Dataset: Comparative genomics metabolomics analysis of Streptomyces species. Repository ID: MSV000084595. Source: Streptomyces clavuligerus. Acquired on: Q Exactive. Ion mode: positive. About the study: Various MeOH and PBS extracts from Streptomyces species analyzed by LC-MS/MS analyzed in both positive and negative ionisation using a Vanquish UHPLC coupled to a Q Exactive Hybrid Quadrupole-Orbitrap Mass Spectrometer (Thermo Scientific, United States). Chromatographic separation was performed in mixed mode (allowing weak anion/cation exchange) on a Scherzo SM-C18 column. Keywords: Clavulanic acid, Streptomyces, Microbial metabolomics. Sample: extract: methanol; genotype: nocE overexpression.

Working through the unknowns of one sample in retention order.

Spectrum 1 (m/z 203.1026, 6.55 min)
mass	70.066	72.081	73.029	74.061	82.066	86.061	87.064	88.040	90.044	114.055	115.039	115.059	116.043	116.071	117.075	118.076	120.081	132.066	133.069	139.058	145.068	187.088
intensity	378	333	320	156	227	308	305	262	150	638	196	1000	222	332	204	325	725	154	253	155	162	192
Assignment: Ion formula probably C8H15N2O4+.

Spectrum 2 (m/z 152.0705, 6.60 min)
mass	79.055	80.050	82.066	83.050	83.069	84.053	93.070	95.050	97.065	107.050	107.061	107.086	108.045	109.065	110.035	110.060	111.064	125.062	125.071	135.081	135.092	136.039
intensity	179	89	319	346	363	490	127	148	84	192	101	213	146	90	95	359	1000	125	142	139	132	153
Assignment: The ion is C8H10NO2+. Some main peaks are unassigned, so the spectrum may be mixed.

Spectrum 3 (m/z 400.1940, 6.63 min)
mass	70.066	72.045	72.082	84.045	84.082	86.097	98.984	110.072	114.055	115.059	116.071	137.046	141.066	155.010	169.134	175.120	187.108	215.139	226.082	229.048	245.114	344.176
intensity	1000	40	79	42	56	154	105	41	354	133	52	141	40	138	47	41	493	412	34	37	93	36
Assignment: Low-mass fragments fit 137.046 C5H5N4O+, 116.071 C5H10NO2+, 114.055 C5H8NO2+, 86.097 C5H12N+.

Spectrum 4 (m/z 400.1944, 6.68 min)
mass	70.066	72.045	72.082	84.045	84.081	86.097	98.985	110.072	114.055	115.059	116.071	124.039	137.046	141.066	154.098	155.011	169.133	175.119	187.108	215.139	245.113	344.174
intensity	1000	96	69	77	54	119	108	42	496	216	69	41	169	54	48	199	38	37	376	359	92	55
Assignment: Low-mass fragments fit 141.066 C6H9N2O2+, 137.046 C5H5N4O+, 116.071 C5H10NO2+, 114.055 C5H8NO2+, 86.097 C5H12N+, 84.081 C5H10N+, 84.045 C4H6NO+.

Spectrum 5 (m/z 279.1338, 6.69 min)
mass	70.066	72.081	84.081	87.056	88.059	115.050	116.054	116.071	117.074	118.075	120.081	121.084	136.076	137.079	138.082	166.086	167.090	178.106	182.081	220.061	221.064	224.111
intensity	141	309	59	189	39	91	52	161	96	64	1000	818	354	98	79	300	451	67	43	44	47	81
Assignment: [M+H]+ of C14H18N2O4; a weak lead is tyrosyl-proline, NC(Cc1ccc(O)cc1)C(=O)N1CCCC1C(=O)O or something close to it. Likely class: Carboxylic acids and derivatives. This scan alone may not settle the call. Confidence 0.65.
Ranked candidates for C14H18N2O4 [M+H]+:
  tyrosyl-proline, NC(Cc1ccc(O)cc1)C(=O)N1CCCC1C(=O)O (0.65)
  none of these (0.35)
Assigned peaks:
  70.066: C4H8N+
  72.081: C4H10N+
  84.081: C5H10N+
  87.056: C3H7N2O+
  115.050: C4H7N2O2+
  116.071: C5H10NO2+
  120.081: C8H10N+
  136.076: C8H10NO+
  166.086: C9H12NO2+
  182.081: C9H12NO3+ (C5H7NO lost)
  220.061: C11H10NO4+ (C3H9N lost)

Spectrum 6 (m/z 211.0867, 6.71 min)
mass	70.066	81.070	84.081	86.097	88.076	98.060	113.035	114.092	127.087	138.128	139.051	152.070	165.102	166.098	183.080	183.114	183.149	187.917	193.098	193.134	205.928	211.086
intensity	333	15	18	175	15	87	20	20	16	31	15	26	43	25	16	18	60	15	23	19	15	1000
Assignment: Ion formula probably C13H11N2O+. This spectrum alone may not be enough to confirm it.

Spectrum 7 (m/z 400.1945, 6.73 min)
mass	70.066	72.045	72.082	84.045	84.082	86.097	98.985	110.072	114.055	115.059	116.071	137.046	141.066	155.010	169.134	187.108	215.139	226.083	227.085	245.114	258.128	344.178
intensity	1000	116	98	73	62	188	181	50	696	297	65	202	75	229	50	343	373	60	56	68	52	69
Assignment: Low-mass fragments fit 141.066 C6H9N2O2+, 137.046 C5H5N4O+, 116.071 C5H10NO2+, 114.055 C5H8NO2+, 110.072 C5H8N3+.

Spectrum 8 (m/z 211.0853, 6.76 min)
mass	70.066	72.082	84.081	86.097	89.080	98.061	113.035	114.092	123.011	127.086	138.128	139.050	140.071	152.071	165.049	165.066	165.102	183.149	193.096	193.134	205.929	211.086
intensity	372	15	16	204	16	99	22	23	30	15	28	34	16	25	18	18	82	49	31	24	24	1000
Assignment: Precursor loses C2H8NO4P to 70.066. Low-mass fragments fit 152.071 C8H10NO2+, 114.092 C6H12NO+, 86.097 C5H12N+.

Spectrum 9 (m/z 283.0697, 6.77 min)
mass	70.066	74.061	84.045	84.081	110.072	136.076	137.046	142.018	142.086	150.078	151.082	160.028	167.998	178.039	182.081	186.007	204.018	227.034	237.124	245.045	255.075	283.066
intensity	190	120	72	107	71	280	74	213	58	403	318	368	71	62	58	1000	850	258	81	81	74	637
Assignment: Low-mass fragments fit 150.078 C6H8N5+, 142.086 C7H12NO2+, 137.046 C5H5N4O+, 136.076 C8H10NO+, 110.072 C5H8N3+.

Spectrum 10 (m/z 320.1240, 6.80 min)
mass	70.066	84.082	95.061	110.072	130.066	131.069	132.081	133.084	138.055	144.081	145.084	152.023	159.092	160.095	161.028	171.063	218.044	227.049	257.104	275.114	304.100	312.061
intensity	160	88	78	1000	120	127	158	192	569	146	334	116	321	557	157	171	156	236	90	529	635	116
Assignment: [M+H]+ of C15H17N3O5; a weak lead is Tryptophyl-Aspartate, NC(Cc1c[nH]c2ccccc12)C(=O)NC(CC(=O)O)C(=O)O or something close to it. Confidence 0.59.
Ranked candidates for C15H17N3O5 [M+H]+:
  Tryptophyl-Aspartate, NC(Cc1c[nH]c2ccccc12)C(=O)NC(CC(=O)O)C(=O)O (0.59)
  none of these (0.41)
Assigned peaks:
  70.066: C4H8N+
  84.082: C5H10N+
  95.061: C5H7N2+
  110.072: C5H8N3+
  130.066: C9H8N+
  132.081: C9H10N+
  138.055: C7H8NO2+
  144.081: C10H10N+
  159.092: C10H11N2+
  171.063: C6H9N3O3+•

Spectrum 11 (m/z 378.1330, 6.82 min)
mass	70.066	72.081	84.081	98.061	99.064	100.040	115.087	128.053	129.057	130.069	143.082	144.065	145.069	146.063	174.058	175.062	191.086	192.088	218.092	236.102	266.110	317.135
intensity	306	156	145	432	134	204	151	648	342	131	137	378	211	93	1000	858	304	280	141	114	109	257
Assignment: Ion formula probably C14H24N3O7S+. Confidence 0.51.
Assigned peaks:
  70.066: C4H8N+
  72.081: C4H10N+
  84.081: C5H10N+
  98.061: C5H8NO+
  100.040: C4H6NO2+
  115.087: C5H11N2O+
  128.053: C6H10NS+
  129.057: C9H7N+•
  130.069: C6H12NS+
  143.082: C6H11N2O2+
  144.065: C6H10NO3+
  145.069: C7H13OS+
  146.063: C6H12NOS+
  174.058: C7H12NO2S+
  191.086: C7H15N2O2S+
  218.092: C11H12N3O2+
  317.135: C13H21N2O7+ (CH3NS lost)

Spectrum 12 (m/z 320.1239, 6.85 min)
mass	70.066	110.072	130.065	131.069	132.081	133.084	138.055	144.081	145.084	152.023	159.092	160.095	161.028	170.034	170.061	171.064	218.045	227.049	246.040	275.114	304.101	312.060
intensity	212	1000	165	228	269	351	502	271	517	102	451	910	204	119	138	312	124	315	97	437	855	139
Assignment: [M+H]+ of C15H17N3O5; a weak lead is Tryptophyl-Aspartate, NC(Cc1c[nH]c2ccccc12)C(=O)NC(CC(=O)O)C(=O)O or something close to it. Likely class: Carboxylic acids and derivatives. Confidence 0.60.
Ranked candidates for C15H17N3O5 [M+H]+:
  Tryptophyl-Aspartate, NC(Cc1c[nH]c2ccccc12)C(=O)NC(CC(=O)O)C(=O)O (0.60)
  none of these (0.40)
Assigned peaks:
  70.066: C4H8N+
  110.072: C5H8N3+
  130.065: C9H8N+
  132.081: C9H10N+
  138.055: C7H8NO2+
  144.081: C10H10N+
  159.092: C10H11N2+
  170.061: C11H8NO+
  171.064: C6H9N3O3+•
  218.045: C11H8NO4+
  246.040: C12H8NO5+ (C3H10N2 lost)

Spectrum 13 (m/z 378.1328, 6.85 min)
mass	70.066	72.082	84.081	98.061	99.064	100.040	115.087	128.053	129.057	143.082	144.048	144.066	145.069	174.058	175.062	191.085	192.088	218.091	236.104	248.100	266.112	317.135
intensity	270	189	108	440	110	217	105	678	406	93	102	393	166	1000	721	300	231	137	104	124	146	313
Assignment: Ion formula probably C14H24N3O7S+. Confidence 0.51.
Assigned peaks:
  70.066: C4H8N+
  72.082: C4H10N+
  84.081: C5H10N+
  98.061: C5H8NO+
  100.040: C4H6NO2+
  115.087: C5H11N2O+
  128.053: C6H10NS+
  129.057: C9H7N+•
  143.082: C6H11N2O2+
  144.048: C6H10NOS+
  144.066: C6H10NO3+
  174.058: C7H12NO2S+
  191.085: C7H15N2O2S+
  192.088: C7H14NO5+
  236.104: C13H16O4+•
  317.135: C13H21N2O7+ (CH3NS lost)

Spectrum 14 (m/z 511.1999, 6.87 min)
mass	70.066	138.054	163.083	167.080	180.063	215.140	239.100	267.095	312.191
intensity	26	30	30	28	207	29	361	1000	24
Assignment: Ion formula probably C20H32N4NaO10+. Confidence 0.56.
Assigned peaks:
  180.063: C7H11NNaO3+
  239.100: C9H16N2NaO4+
  267.095: C10H16N2NaO5+

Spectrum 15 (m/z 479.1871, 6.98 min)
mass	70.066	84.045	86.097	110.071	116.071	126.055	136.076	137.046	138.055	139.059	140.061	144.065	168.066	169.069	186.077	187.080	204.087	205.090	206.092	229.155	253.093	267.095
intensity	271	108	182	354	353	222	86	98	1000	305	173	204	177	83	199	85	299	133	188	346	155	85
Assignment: Ion C19H31N2O12+, likely [M+H]+ of C19H30N2O12; structure open. Confidence 0.80.
Assigned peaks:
  70.066: C4H8N+
  84.045: C4H6NO+
  86.097: C5H12N+
  116.071: C5H10NO2+
  126.055: C6H8NO2+
  136.076: C8H10NO+
  138.055: C7H8NO2+
  144.065: C6H10NO3+
  168.066: C8H10NO3+
  186.077: C8H12NO4+
  204.087: C8H14NO5+
  229.155: C11H21N2O3+
  253.093: C9H17O8+

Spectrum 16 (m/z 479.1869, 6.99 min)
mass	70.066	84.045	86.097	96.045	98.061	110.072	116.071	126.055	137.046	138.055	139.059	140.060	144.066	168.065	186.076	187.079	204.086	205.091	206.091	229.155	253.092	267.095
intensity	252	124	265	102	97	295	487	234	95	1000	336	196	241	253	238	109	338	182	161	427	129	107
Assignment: Ion C19H31N2O12+, likely [M+H]+ of C19H30N2O12; structure open. Confidence 0.81.
Assigned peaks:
  70.066: C4H8N+
  84.045: C4H6NO+
  86.097: C5H12N+
  96.045: C5H6NO+
  98.061: C5H8NO+
  116.071: C5H10NO2+
  126.055: C6H8NO2+
  138.055: C7H8NO2+
  144.066: C6H10NO3+
  168.065: C8H10NO3+
  186.076: C8H12NO4+
  204.086: C8H14NO5+
  229.155: C11H21N2O3+
  253.092: C9H17O8+

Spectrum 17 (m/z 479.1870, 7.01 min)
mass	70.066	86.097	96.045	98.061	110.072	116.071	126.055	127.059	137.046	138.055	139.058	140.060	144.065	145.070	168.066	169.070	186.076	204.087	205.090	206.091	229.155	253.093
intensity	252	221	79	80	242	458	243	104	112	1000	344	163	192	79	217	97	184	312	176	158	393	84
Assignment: Ion C19H31N2O12+, likely [M+H]+ of C19H30N2O12; structure open. Confidence 0.81.
Assigned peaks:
  70.066: C4H8N+
  86.097: C5H12N+
  96.045: C5H6NO+
  98.061: C5H8NO+
  116.071: C5H10NO2+
  126.055: C6H8NO2+
  138.055: C7H8NO2+
  144.065: C6H10NO3+
  168.066: C8H10NO3+
  186.076: C8H12NO4+
  204.087: C8H14NO5+
  229.155: C11H21N2O3+

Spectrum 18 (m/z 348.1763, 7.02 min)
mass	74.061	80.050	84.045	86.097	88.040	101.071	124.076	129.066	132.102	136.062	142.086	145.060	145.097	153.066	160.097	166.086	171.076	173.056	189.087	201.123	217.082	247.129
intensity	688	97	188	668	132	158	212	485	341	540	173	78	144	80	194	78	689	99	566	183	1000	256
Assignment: [M+H]+ of C14H25N3O7; a weak lead is Thr-Asp-Ile, CCC(C)C(NC(=O)C(CC(=O)O)NC(=O)C(N)C(C)O)C(=O)O or something close to it. Likely class: Polypeptides. Confidence 0.52.
Ranked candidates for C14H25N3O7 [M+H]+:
  Thr-Asp-Ile, CCC(C)C(NC(=O)C(CC(=O)O)NC(=O)C(N)C(C)O)C(=O)O (0.29)
  Thr-Asp-Leu, CC(C)CC(NC(=O)C(CC(=O)O)NC(=O)C(N)C(C)O)C(=O)O (0.10)
  none of these (0.61)
Assigned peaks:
  74.061: C3H8NO+
  80.050: C5H6N+
  84.045: C4H6NO+
  86.097: C5H12N+
  88.040: C3H6NO2+
  101.071: C4H9N2O+
  124.076: C7H10NO+
  129.066: C5H9N2O2+
  132.102: C6H14NO2+
  142.086: C7H12NO2+
  145.060: C5H9N2O3+
  145.097: C6H13N2O2+
  153.066: C7H9N2O2+
  160.097: C7H14NO3+
  166.086: C9H12NO2+
  171.076: C7H11N2O3+
  173.056: C6H9N2O4+
  189.087: C7H13N2O4+
  201.123: C9H17N2O3+
  217.082: C8H13N2O5+
  247.129: C10H19N2O5+

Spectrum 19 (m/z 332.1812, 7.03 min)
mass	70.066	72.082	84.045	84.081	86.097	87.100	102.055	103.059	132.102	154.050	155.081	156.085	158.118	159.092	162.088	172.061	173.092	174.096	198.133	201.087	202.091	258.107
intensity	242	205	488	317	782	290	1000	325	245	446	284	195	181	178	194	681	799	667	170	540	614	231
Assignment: Ion C14H26N3O6+, likely [M+H]+ of C14H25N3O6; structure open. Confidence 0.76.
Assigned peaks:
  70.066: C4H8N+
  72.082: C4H10N+
  84.045: C4H6NO+
  84.081: C5H10N+
  86.097: C5H12N+
  102.055: C4H8NO2+
  132.102: C6H14NO2+
  154.050: C7H8NO3+
  155.081: C7H11N2O2+
  158.118: C8H16NO2+
  159.092: C10H11N2+
  172.061: C7H10NO4+
  173.092: C7H13N2O3+
  201.087: C8H13N2O4+

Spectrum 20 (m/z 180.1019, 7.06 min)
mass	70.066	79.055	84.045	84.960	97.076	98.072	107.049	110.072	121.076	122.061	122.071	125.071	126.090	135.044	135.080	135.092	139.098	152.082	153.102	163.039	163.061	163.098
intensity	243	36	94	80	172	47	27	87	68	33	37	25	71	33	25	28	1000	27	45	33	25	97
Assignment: Ion formula probably C10H14NO2+.

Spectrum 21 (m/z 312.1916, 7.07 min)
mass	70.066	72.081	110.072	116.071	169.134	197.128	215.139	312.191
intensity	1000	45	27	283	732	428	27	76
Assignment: [M+H]+ of C15H25N3O4; a weak lead is Pro-Val-Pro, CC(C)C(NC(=O)C1CCCN1)C(=O)N1CCCC1C(=O)O or something close to it. Likely class: Carboxylic acids and derivatives. Confidence 0.64.
Ranked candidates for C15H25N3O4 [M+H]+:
  Pro-Val-Pro, CC(C)C(NC(=O)C1CCCN1)C(=O)N1CCCC1C(=O)O (0.64)
  Val-pro-pro, CC(C)C(N)C(=O)N1CCCC1C(=O)N1CCCC1C(=O)O (0.06)
  none of these (0.30)
Assigned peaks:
  70.066: C4H8N+
  72.081: C4H10N+
  116.071: C5H10NO2+
  169.134: C9H17N2O+
  197.128: C10H17N2O2+
  312.191: C15H26N3O4+ precursor

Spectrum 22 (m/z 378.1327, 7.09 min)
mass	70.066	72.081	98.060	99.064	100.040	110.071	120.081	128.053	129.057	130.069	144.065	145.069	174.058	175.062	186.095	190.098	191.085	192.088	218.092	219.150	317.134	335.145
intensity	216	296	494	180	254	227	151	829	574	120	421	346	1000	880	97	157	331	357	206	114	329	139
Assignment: Ion formula probably C14H24N3O7S+. Confidence 0.51.
Assigned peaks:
  70.066: C4H8N+
  72.081: C4H10N+
  98.060: C5H8NO+
  100.040: C4H6NO2+
  110.071: C5H8N3+
  120.081: C8H10N+
  128.053: C6H10NS+
  129.057: C9H7N+•
  130.069: C6H12NS+
  144.065: C6H10NO3+
  145.069: C7H13OS+
  174.058: C7H12NO2S+
  186.095: C9H16NOS+
  190.098: C10H12N3O+
  191.085: C7H15N2O2S+
  219.150: C13H19N2O+
  317.134: C13H21N2O7+ (CH3NS lost)
